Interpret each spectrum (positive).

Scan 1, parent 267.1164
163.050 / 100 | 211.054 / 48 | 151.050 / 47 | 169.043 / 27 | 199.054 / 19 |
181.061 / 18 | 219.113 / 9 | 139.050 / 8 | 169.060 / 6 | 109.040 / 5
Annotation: Mass differences fit C4H8 to 211.054, C5H8 to 199.054. Candidate ion formulas, none certain: C13H19N2O2S+ 0.83. Top candidate: [M+H]+ of C13H18N2O2S. Under C13H19N2O2S+: assigned ions: 219.113 C12H15N2O2+, 211.054 C9H11N2O2S+, 199.054 C8H11N2O2S+, 169.043 C7H9N2OS+, 163.050 C8H7N2O2+, 151.050 C7H7N2O2+, 139.050 C6H7N2O2+, 109.040 C5H5N2O+. RT = 5.2 min

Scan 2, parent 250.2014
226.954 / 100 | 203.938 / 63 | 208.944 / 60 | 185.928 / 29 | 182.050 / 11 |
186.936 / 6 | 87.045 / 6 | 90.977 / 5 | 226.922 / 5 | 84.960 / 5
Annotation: Likely inorganic or metal-containing ion. RT = 5.2 min

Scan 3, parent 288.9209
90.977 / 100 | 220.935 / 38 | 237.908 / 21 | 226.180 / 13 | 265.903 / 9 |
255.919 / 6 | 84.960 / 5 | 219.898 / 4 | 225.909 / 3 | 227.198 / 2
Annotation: Likely inorganic or metal-containing ion. RT = 5.3 min

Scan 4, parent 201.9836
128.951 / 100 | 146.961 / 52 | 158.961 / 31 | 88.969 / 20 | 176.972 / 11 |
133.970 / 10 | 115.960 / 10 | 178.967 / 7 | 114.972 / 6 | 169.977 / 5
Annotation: Likely inorganic or metal-containing ion. RT = 5.3 min

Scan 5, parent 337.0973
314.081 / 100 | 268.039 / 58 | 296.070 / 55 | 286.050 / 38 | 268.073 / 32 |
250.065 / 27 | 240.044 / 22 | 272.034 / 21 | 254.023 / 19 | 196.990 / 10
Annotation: Reads as iron adduct ion (FeC15H23NO4+). RT = 5.3 min

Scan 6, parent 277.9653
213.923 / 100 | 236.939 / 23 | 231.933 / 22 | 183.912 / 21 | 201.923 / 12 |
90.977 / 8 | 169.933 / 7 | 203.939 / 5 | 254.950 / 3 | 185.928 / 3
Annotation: Likely inorganic or metal-containing ion. RT = 5.4 min

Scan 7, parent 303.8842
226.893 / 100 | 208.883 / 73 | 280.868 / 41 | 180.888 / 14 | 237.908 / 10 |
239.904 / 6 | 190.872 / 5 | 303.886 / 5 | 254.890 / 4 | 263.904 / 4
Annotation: Likely inorganic or metal-containing ion. RT = 5.5 min

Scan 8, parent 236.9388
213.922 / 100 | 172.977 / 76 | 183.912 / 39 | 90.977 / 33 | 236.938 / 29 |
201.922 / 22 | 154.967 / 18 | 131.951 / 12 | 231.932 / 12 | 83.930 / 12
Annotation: Likely inorganic or metal-containing ion. RT = 5.7 min

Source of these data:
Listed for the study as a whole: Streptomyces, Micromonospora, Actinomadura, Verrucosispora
Acquired on: Q Exactive
Method: Q Exactive, C18, positive mode
Medium: medium A1
Extract: ethyl acetate
Strain: PTE-069
Time: 7 days
Material: bacterial culture crude extract
Project: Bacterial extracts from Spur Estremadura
Keywords: Spur Estremadura, Bacteria, Marine bacteria
